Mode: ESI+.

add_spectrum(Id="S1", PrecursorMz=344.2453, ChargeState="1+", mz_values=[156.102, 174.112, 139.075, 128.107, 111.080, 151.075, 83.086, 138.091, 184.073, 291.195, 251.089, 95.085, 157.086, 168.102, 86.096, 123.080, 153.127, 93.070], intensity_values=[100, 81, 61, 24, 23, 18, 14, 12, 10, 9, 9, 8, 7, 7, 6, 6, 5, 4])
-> Likely formula C18H33NO5 ([M+H]+, ion C18H34NO5+). Confidence 0.73. Eluted at 10.5 min.
Annotated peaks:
  83.086: C6H11+
  86.096: C5H12N+
  93.070: C7H9+
  95.085: C7H11+
  111.080: C7H11O+
  123.080: C8H11O+
  128.107: C7H14NO+
  138.091: C8H12NO+
  139.075: C8H11O2+
  151.075: C9H11O2+
  153.127: C10H17O+
  156.102: C8H14NO2+
  157.086: C8H13O3+
  168.102: C9H14NO2+
  174.112: C8H16NO3+
  184.073: C9H12O4+•
  291.195: C18H27O3+

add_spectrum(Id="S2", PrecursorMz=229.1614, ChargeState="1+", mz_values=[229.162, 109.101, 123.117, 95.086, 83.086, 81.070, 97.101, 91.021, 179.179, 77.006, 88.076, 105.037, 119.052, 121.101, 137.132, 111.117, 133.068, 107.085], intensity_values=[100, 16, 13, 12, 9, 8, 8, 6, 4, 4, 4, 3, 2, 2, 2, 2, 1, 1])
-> Ion formula probably C13H25OS+. Confidence 0.85. Eluted at 10.6 min.
Annotated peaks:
  77.006: C2H5OS+
  81.070: C6H9+
  83.086: C6H11+
  91.021: C3H7OS+
  95.086: C7H11+
  97.101: C7H13+
  105.037: C4H9OS+
  107.085: C8H11+
  109.101: C8H13+
  111.117: C8H15+
  119.052: C5H11OS+
  121.101: C9H13+
  123.117: C9H15+
  133.068: C6H13OS+
  137.132: C10H17+
  179.179: C13H23+
  229.162: C13H25OS+ precursor

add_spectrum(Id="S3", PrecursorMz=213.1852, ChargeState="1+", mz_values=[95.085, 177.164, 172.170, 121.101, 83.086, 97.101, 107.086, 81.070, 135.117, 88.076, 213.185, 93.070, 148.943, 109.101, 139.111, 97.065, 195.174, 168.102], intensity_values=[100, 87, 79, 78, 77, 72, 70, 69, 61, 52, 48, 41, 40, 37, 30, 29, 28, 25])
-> Tentatively delta-Tridecalactone, CCCCCCCCC1CCCC(=O)O1 or a related isomer (C13H24O2, [M+H]+). Class: Lactones. Confidence 0.56. Eluted at 10.7 min.
Annotated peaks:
  81.070: C6H9+
  83.086: C6H11+
  93.070: C7H9+
  95.085: C7H11+
  97.065: C6H9O+
  97.101: C7H13+
  107.086: C8H11+
  109.101: C8H13+
  135.117: C10H15+
  139.111: C9H15O+
  177.164: C13H21+
  195.174: C13H23O+
  213.185: C13H25O2+ precursor

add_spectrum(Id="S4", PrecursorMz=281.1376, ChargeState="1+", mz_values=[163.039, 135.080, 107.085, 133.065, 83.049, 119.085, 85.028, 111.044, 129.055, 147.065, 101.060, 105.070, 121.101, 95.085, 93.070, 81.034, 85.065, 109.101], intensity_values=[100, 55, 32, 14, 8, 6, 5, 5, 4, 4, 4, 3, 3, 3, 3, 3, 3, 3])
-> Ion formula probably C15H21O5+. Confidence 0.73. Eluted at 10.8 min.
Annotated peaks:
  83.049: C5H7O+
  85.028: C4H5O2+
  107.085: C8H11+
  111.044: C6H7O2+
  119.085: C9H11+
  129.055: C6H9O3+
  133.065: C9H9O+
  135.080: C9H11O+
  163.039: C9H7O3+

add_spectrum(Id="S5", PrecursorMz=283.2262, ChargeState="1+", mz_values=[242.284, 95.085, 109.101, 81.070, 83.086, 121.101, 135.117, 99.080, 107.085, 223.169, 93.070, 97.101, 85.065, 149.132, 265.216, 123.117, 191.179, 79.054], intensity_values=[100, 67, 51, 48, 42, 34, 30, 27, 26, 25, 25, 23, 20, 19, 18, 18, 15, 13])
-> Ion formula probably C17H31O3+. A better scan would help confirm this. Confidence 0.89. Eluted at 11.0 min.
Annotated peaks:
  79.054: C6H7+
  81.070: C6H9+
  83.086: C6H11+
  85.065: C5H9O+
  93.070: C7H9+
  95.085: C7H11+
  97.101: C7H13+
  99.080: C6H11O+
  107.085: C8H11+
  109.101: C8H13+
  121.101: C9H13+
  123.117: C9H15+
  135.117: C10H15+
  149.132: C11H17+
  191.179: C14H23+
  223.169: C14H23O2+
  265.216: C17H29O2+

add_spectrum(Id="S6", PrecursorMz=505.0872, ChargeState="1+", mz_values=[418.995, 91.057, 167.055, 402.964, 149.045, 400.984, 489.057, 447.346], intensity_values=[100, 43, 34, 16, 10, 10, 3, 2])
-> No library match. No formula scored well. Eluted at 11.1 min.

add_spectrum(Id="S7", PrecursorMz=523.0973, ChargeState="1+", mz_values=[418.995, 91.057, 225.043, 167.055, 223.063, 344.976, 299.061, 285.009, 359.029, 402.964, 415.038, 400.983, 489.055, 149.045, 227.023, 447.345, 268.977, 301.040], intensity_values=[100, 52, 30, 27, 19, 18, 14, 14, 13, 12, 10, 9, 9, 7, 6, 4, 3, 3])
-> Reads as siloxane background ion. Confidence 0.95. Eluted at 11.1 min.

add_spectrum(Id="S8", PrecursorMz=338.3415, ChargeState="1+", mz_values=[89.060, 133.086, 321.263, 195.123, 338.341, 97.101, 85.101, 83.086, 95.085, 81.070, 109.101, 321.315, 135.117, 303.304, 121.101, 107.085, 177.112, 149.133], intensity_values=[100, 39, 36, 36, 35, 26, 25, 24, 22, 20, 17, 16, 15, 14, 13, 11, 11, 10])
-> The ion is C22H44NO+. A better scan would help confirm this. Eluted at 11.1 min.

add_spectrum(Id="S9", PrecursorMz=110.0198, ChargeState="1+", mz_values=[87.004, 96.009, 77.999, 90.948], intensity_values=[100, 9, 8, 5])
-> Reads as magnesium adduct ion (MgC2H4N3O+). A better scan would help confirm this. Confidence 0.90. Eluted at 11.2 min.

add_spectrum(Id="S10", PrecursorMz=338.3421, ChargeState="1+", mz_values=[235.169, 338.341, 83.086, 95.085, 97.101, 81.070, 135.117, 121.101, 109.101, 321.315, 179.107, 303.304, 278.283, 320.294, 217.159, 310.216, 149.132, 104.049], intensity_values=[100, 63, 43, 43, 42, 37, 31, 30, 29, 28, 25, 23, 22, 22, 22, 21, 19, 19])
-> The ion is C22H44NO+. Confidence 1.00. Eluted at 11.2 min.
Annotated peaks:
  81.070: C6H9+
  83.086: C6H11+
  95.085: C7H11+
  97.101: C7H13+
  109.101: C8H13+
  121.101: C9H13+
  135.117: C10H15+
  149.132: C11H17+
  278.283: C19H36N+
  303.304: C22H39+
  321.315: C22H41O+
  338.341: C22H44NO+ precursor

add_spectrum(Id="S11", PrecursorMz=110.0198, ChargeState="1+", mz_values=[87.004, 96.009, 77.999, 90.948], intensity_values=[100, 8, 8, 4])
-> Reads as magnesium adduct ion (MgC2H4N3O+). Confidence 0.92. Eluted at 11.3 min.

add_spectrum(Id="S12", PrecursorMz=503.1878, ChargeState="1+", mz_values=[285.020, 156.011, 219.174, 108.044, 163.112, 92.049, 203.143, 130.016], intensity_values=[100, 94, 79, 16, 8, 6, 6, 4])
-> Ion formula probably C25H32ClN4O3S+. Class: Benzene and substituted derivatives. Confidence 0.66. Eluted at 11.3 min.
Chance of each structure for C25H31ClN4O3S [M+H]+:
  CC(C)(C)c1cc(CNc2ccc(S(=O)(=O)Nc3ccc(Cl)nn3)cc2)cc(C(C)(C)C)c1O (in silico), p=0.14
  something else, p=0.86
Annotated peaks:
  92.049: C6H6N+
  108.044: C6H6NO+
  156.011: C6H6NO2S+
  163.112: C11H15O+
  203.143: C14H19O+
  219.174: C15H23O+
  285.020: C10H10ClN4O2S+

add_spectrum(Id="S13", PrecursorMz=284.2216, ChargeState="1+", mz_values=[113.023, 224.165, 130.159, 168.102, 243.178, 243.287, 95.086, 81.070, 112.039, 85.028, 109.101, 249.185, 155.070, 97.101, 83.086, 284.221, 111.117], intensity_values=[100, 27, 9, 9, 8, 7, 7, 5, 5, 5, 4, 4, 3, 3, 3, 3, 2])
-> Likely formula C16H29NO3 ([M+H]+, ion C16H30NO3+). Confidence 0.76. Eluted at 11.4 min.
Annotated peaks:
  81.070: C6H9+
  85.028: C4H5O2+
  95.086: C7H11+
  112.039: C5H6NO2+
  113.023: C5H5O3+
  130.159: C8H20N+
  168.102: C9H14NO2+
  224.165: C13H22NO2+
  284.221: C16H30NO3+ precursor

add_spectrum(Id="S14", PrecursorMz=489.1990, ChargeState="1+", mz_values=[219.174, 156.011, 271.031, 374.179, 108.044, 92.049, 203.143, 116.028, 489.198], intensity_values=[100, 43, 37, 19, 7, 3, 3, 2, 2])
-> Likely formula C24H32N4O3S2 ([M+H]+, ion C24H33N4O3S2+). Class: Benzene and substituted derivatives. Confidence 0.80. Eluted at 11.4 min.
Annotated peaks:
  108.044: C6H6NO+
  156.011: C6H6NO2S+
  219.174: C15H23O+
  271.031: C9H11N4O2S2+
  374.179: C21H28NO3S+
  489.198: C24H33N4O3S2+ precursor

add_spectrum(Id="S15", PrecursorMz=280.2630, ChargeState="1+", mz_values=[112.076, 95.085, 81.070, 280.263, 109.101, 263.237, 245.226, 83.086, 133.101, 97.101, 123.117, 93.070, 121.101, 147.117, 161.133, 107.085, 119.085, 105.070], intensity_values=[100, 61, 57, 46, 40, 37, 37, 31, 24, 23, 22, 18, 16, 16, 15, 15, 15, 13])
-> The ion is C18H34NO+. Class: Fatty Acyls. Confidence 1.00. Eluted at 11.4 min.
Annotated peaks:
  81.070: C6H9+
  83.086: C6H11+
  93.070: C7H9+
  95.085: C7H11+
  97.101: C7H13+
  105.070: C8H9+
  107.085: C8H11+
  109.101: C8H13+
  112.076: C6H10NO+
  119.085: C9H11+
  121.101: C9H13+
  123.117: C9H15+
  133.101: C10H13+
  147.117: C11H15+
  245.226: C18H29+
  263.237: C18H31O+
  280.263: C18H34NO+ precursor

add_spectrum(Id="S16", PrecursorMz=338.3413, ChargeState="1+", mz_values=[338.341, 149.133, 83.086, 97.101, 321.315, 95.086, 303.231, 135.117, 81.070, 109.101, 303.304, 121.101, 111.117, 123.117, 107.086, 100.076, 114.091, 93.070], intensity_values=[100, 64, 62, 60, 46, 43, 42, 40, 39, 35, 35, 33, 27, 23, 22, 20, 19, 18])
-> Likely formula C22H43NO ([M+H]+, ion C22H44NO+). Class: Fatty Acyls. Confidence 0.95. Eluted at 11.4 min.
Annotated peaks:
  81.070: C6H9+
  83.086: C6H11+
  93.070: C7H9+
  95.086: C7H11+
  97.101: C7H13+
  100.076: C5H10NO+
  107.086: C8H11+
  109.101: C8H13+
  111.117: C8H15+
  114.091: C6H12NO+
  121.101: C9H13+
  123.117: C9H15+
  135.117: C10H15+
  149.133: C11H17+
  303.304: C22H39+
  321.315: C22H41O+
  338.341: C22H44NO+ precursor

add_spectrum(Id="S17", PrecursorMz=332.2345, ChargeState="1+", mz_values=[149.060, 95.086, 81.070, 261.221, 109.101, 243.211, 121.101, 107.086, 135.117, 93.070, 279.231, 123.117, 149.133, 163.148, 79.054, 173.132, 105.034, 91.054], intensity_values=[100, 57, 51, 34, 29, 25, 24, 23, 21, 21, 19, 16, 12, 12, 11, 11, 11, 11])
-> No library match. Formula candidates: C19H30N3O2+ 0.08. Fragments with one fitting formula: 173.132 C13H17+, 163.148 C12H19+, 149.133 C11H17+, 135.117 C10H15+, 123.117 C9H15+, 121.101 C9H13+, 109.101 C8H13+, 107.086 C8H11+, 95.086 C7H11+, 93.070 C7H9+, 91.054 C7H7+, 81.070 C6H9+, 79.054 C6H7+. Eluted at 11.4 min.

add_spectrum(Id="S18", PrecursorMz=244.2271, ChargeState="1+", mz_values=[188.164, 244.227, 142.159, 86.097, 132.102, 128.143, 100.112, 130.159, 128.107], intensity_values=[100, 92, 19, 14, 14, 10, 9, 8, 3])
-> Likely 2-butoxy-N,N-dibutylacetamide, CCCCOCC(=O)N(CCCC)CCCC (C14H29NO2, [M+H]+). Class: Carboxylic acids and derivatives. Confidence 0.72. Eluted at 11.5 min.
Chance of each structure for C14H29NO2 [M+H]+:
  2-butoxy-N,N-dibutylacetamide, CCCCOCC(=O)N(CCCC)CCCC, p=0.72
  tributyl(carboxymethyl)azanium, CCCC[N+](CCCC)(CCCC)CC(=O)[O-], p=0.05
  something else, p=0.23
Annotated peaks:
  86.097: C5H12N+
  100.112: C6H14N+
  128.143: C8H18N+ (*N(CCCC)CCCC)
  130.159: C8H20N+ (*N(CCCC)CCCC)
  132.102: C6H14NO2+
  142.159: C9H20N+
  188.164: C10H22NO2+
  244.227: C14H30NO2+ precursor

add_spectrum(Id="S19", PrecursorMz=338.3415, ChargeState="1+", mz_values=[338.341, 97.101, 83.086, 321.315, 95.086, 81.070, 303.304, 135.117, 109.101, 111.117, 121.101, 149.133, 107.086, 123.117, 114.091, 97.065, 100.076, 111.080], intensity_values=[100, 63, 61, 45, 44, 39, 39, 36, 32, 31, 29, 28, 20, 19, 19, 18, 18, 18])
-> Likely formula C22H43NO ([M+H]+, ion C22H44NO+). Class: Fatty Acyls. Confidence 0.98. Eluted at 11.5 min.
Annotated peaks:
  81.070: C6H9+
  83.086: C6H11+
  95.086: C7H11+
  97.065: C6H9O+
  97.101: C7H13+
  100.076: C5H10NO+
  107.086: C8H11+
  109.101: C8H13+
  111.080: C7H11O+
  111.117: C8H15+
  114.091: C6H12NO+
  121.101: C9H13+
  123.117: C9H15+
  135.117: C10H15+
  149.133: C11H17+
  303.304: C22H39+
  321.315: C22H41O+
  338.341: C22H44NO+ precursor

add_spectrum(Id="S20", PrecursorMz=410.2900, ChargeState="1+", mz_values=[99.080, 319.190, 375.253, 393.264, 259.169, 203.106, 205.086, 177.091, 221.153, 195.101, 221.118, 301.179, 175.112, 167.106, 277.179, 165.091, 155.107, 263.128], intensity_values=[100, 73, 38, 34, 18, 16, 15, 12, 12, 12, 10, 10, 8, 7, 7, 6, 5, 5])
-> Likely formula C23H36O5 ([M+NH4]+, ion C23H40NO5+). Confidence 0.85. Eluted at 11.6 min.
Annotated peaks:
  99.080: C6H11O+
  155.107: C9H15O2+
  165.091: C10H13O2+
  167.106: C10H15O2+
  175.112: C12H15O+
  177.091: C11H13O2+
  195.101: C11H15O3+
  203.106: C13H15O2+
  205.086: C12H13O3+
  221.118: C13H17O3+
  221.153: C14H21O2+
  277.179: C17H25O3+
  375.253: C23H35O4+
  393.264: C23H37O5+

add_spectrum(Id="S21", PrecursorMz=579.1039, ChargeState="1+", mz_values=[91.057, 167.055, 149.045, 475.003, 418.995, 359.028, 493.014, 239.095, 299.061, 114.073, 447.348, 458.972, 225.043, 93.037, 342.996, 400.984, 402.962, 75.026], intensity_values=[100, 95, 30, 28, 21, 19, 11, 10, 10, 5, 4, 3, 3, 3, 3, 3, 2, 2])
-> Reads as siloxane background ion. Confidence 0.95. Eluted at 11.6 min.

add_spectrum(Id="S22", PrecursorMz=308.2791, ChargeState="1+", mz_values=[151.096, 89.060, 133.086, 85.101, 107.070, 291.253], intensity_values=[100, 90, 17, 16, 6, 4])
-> Tentatively 2-[2-(2-decoxyethoxy)ethoxy]ethanol, CCCCCCCCCCOCCOCCOCCO or a related isomer (C16H34O4, [M+NH4]+). Class: Organooxygen compounds. Confidence 0.56. Eluted at 11.6 min.
Chance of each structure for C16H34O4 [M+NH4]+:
  2-[2-(2-decoxyethoxy)ethoxy]ethanol, CCCCCCCCCCOCCOCCOCCO, p=0.56
  2-[2-[2-(8-methylnonoxy)ethoxy]ethoxy]ethanol, CC(C)CCCCCCCOCCOCCOCCO, p=0.11
  something else, p=0.33
Annotated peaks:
  85.101: C6H13+
  107.070: C4H11O3+
  151.096: C6H15O4+

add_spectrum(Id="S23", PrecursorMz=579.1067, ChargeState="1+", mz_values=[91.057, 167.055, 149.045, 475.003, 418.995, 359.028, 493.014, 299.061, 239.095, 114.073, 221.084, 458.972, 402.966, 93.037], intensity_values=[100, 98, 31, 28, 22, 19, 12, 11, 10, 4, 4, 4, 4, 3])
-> Reads as siloxane background ion. Confidence 0.95. Eluted at 11.6 min.

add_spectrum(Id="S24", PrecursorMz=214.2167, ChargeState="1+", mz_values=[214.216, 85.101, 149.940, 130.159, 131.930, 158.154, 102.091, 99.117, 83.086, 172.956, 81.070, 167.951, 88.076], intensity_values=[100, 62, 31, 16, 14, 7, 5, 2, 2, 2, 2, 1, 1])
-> Likely formula C13H27NO ([M+H]+, ion C13H28NO+). Confidence 0.87. Eluted at 11.7 min.
Annotated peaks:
  85.101: C6H13+
  102.091: C5H12NO+
  130.159: C8H20N+
  158.154: C9H20NO+
  214.216: C13H28NO+ precursor

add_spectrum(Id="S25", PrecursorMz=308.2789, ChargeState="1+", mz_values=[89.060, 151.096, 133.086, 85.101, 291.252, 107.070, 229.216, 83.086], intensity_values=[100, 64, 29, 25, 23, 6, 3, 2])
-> Tentatively 2-[2-(2-decoxyethoxy)ethoxy]ethanol, CCCCCCCCCCOCCOCCOCCO or a related isomer (C16H34O4, [M+NH4]+). Class: Organooxygen compounds. Confidence 0.56. Eluted at 11.7 min.
Chance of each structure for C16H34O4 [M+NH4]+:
  2-[2-(2-decoxyethoxy)ethoxy]ethanol, CCCCCCCCCCOCCOCCOCCO, p=0.56
  2-[2-[2-(8-methylnonoxy)ethoxy]ethoxy]ethanol, CC(C)CCCCCCCOCCOCCOCCO, p=0.11
  something else, p=0.33
Annotated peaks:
  85.101: C6H13+
  107.070: C4H11O3+
  151.096: C6H15O4+
  291.252: C16H35O4+
